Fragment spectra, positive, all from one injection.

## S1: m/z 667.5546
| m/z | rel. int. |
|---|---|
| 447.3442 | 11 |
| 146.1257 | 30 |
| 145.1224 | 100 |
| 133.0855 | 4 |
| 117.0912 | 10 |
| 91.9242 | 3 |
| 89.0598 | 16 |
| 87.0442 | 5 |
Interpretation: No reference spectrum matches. No confident formula. Fragments with one fitting formula: 145.1224 C8H17O2+, 117.0912 C6H13O2+, 89.0598 C4H9O2+, 87.0442 C4H7O2+. Often a marker: 89.0598 (polyethylene glycol unit); isomers are possible. Retention time: 418 s.

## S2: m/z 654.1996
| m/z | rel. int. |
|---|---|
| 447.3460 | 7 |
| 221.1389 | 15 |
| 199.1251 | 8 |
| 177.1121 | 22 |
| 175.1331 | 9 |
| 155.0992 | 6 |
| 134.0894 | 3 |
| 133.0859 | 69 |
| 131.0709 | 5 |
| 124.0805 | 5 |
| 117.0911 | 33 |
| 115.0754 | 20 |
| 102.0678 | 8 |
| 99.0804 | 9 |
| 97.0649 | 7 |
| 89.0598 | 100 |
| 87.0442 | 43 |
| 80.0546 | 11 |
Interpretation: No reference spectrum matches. No confident formula. Fragments with one fitting formula: 133.0859 C6H13O3+, 117.0911 C6H13O2+, 115.0754 C6H11O2+, 99.0804 C6H11O+, 97.0649 C6H9O+, 89.0598 C4H9O2+, 87.0442 C4H7O2+. Often a marker: 133.0859 (polyethylene glycol unit), 89.0598 (polyethylene glycol unit); isomers are possible. Retention time: 350 s.

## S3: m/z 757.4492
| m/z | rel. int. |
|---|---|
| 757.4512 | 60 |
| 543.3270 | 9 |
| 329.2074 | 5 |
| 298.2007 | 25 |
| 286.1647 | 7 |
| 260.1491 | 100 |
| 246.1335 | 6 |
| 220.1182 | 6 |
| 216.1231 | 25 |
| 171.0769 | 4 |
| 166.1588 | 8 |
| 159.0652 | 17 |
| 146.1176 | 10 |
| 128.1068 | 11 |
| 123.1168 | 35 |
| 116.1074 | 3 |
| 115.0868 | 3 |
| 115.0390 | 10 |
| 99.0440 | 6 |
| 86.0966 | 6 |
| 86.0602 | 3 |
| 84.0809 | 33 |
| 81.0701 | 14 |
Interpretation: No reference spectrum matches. No confident formula. Fragments with one fitting formula: 166.1588 C11H20N+, 159.0652 C7H11O4+, 146.1176 C7H16NO2+, 128.1068 C7H14NO+, 123.1168 C9H15+, 115.0390 C5H7O3+, 99.0440 C5H7O2+, 86.0966 C5H12N+, 84.0809 C5H10N+, 81.0701 C6H9+. Often a marker: 84.0809 (lysine or pipecolate immonium); isomers are possible. Retention time: 156 s.

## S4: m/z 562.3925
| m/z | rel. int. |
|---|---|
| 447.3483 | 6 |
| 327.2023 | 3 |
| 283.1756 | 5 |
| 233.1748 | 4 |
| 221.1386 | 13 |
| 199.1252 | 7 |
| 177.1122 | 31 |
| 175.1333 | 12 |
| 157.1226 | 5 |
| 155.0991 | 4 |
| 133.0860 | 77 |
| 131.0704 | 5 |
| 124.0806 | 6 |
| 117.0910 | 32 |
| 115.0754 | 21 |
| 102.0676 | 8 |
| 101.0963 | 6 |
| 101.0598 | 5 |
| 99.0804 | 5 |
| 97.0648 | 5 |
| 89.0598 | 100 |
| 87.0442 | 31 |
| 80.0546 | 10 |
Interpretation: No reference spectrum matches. Formula candidates: C29H56NO9+, score 0.21. Fragments with one fitting formula: 133.0860 C6H13O3+, 117.0910 C6H13O2+, 115.0754 C6H11O2+, 101.0963 C6H13O+, 101.0598 C5H9O2+, 99.0804 C6H11O+, 97.0648 C6H9O+, 89.0598 C4H9O2+, 87.0442 C4H7O2+. Often a marker: 133.0860 (polyethylene glycol unit), 89.0598 (polyethylene glycol unit); isomers are possible. Retention time: 347 s.

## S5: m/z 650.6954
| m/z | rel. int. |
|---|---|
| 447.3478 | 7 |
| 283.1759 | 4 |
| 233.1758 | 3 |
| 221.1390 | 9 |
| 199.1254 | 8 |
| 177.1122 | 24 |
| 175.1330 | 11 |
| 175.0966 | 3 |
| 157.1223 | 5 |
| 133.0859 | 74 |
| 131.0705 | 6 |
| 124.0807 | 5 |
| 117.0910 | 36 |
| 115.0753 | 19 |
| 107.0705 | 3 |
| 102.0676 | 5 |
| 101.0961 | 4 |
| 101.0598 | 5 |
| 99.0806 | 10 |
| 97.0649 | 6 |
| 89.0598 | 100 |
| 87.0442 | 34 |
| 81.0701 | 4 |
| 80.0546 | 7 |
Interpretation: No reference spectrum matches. No confident formula. Fragments with one fitting formula: 133.0859 C6H13O3+, 131.0705 C6H11O3+, 117.0910 C6H13O2+, 115.0753 C6H11O2+, 99.0806 C6H11O+, 97.0649 C6H9O+, 89.0598 C4H9O2+, 87.0442 C4H7O2+. Often a marker: 133.0859 (polyethylene glycol unit), 89.0598 (polyethylene glycol unit); isomers are possible. Retention time: 341 s.

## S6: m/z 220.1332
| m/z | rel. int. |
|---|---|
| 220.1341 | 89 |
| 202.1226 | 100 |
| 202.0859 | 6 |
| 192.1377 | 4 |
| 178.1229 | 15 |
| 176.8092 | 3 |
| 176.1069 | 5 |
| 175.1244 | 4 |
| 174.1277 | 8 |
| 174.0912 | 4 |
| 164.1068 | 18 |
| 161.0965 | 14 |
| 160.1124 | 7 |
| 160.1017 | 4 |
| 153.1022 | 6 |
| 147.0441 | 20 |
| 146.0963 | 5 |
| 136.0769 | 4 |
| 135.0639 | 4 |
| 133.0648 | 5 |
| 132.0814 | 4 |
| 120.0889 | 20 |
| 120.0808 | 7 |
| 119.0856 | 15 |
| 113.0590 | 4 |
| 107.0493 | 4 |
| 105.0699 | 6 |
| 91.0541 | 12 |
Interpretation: C13H18NO2+; most likely C13H17NO2 as [M+H]+. No structure assigned. A better scan would help confirm this. Confidence 0.80. Retention time: 180 s.
Peaks: 91.0541 = C7H7+; 105.0699 = C8H9+; 113.0590 = C6H9O2+; 119.0856 = C9H11+; 120.0808 = C8H10N+; 132.0814 = C9H10N+ (loss of C4H8O2); 133.0648 = C9H9O+ (loss of C4H9NO); 146.0963 = C10H12N+ (loss of C3H6O2); 147.0441 = C9H7O2+ (loss of C4H11N); 160.1124 = C11H14N+ (loss of C2H4O2); 161.0965 = C11H13O+ (loss of C2H5NO); 164.1068 = C10H14NO+ (loss of C3H4O); 174.1277 = C12H16N+ (loss of CH2O2); 176.1069 = C11H14NO+ (loss of C2H4O); 178.1229 = C11H16NO+ (loss of C2H2O); 192.1377 = C12H18NO+ (loss of CO); 202.1226 = C13H16NO+ (loss of H2O); 220.1341 = precursor

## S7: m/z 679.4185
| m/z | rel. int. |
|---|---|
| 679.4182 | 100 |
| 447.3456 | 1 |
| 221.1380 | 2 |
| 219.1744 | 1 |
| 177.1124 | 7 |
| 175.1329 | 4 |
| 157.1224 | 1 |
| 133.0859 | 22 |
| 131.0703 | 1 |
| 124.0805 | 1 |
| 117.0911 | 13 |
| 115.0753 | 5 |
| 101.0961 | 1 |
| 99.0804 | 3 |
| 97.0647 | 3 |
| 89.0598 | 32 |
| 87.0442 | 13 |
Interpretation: Likely CC(C)(C)c1cc(CCC(=O)OCC(CO)(CO)COC(=O)CCc2cc(C(C)(C)C)c(O)c(C(C)(C)C)c2)cc(C(C)(C)C)c1O (C39H60O8, [M+Na]+). Class: Benzene and substituted derivatives. This ion alone may not settle the call. Confidence 0.72. Retention time: 387 s.
Peaks: 87.0442 = C4H7O2+; 97.0647 = C6H9O+; 99.0804 = C6H11O+; 115.0753 = C6H11O2+; 117.0911 = C6H13O2+; 131.0703 = C6H11O3+; 157.1224 = C9H17O2+; 175.1329 = C9H19O3+; 679.4182 = precursor

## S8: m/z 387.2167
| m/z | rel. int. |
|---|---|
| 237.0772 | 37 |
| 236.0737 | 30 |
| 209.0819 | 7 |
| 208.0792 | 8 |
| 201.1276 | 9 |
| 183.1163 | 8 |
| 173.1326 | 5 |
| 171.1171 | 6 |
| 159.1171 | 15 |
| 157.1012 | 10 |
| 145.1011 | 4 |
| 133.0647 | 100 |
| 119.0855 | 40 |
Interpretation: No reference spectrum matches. No confident formula. Fragments with one fitting formula: 171.1171 C13H15+, 159.1171 C12H15+, 157.1012 C12H13+, 119.0855 C9H11+. Retention time: 251 s.

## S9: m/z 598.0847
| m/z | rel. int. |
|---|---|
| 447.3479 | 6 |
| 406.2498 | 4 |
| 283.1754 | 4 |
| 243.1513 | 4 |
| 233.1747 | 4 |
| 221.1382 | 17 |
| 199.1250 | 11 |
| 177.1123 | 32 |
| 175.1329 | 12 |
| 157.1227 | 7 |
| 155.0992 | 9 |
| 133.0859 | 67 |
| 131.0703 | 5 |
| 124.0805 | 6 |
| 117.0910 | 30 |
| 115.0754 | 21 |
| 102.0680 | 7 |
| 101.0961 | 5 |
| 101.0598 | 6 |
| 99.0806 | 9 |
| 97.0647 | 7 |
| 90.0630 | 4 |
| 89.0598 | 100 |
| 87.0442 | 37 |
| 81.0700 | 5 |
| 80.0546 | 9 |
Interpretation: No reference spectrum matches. No confident formula. Fragments with one fitting formula: 157.1227 C9H17O2+, 133.0859 C6H13O3+, 117.0910 C6H13O2+, 115.0754 C6H11O2+, 101.0961 C6H13O+, 101.0598 C5H9O2+, 99.0806 C6H11O+, 97.0647 C6H9O+, 89.0598 C4H9O2+, 87.0442 C4H7O2+, 81.0700 C6H9+. Often a marker: 133.0859 (polyethylene glycol unit), 89.0598 (polyethylene glycol unit); isomers are possible. Retention time: 324 s.

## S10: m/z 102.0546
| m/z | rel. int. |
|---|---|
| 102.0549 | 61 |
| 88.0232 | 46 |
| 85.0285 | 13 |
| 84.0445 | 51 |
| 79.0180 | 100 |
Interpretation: C4H8NO2+; most likely C4H7NO2 as [M+H]+. No structure assigned. Retention time: 236 s.

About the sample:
Organism or sample type: Homo sapiens
MS platform: Q Exactive
Study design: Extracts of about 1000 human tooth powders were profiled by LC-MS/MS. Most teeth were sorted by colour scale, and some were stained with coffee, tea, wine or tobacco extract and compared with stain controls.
Extract: methanol-water (1:1)
Clinical group: no disease reported
Method: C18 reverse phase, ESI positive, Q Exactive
Material: tooth powder
Project: phase2 1000 teeth
Tags: Teeth, Stains
